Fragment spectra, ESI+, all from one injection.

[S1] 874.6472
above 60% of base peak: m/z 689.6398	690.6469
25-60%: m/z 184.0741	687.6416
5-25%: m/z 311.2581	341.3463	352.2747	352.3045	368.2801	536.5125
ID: A weak lead: PS 42:1, C48H92NO10P, [M+H]+. This scan alone may not settle the call. (p = 0.65). Retention 801 s.
Annotated peaks: 311.2581 C19H35O3+; 368.2801 C21H38NO4+; 689.6398 C45H85O4+; 690.6469 C41H89NO4P+

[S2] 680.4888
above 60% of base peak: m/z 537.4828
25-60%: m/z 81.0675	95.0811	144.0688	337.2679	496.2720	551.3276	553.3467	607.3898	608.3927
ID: No confident match or formula. Retention 571 s.

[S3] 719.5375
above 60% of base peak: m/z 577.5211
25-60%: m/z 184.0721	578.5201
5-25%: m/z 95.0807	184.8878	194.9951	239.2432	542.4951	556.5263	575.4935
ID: Mass differences fit C2H8NO4P to 578.5201. Retention 671 s.

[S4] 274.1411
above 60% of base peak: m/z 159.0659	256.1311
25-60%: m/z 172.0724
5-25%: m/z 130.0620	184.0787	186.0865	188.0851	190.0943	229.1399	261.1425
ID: Tentative composition C16H20NO3+. This scan alone may not settle the call. Much of the strong signal is not assigned to this ion. Retention 228 s.

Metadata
Species named by the depositors: Homo sapiens
Acquired on: maXis
Preparation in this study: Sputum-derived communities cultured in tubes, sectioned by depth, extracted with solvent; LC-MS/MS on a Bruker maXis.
Material: sputum culture section
Treatment: untreated
Project: 3D WinCF Tubes
Keywords: cystic fibrosis
Accession: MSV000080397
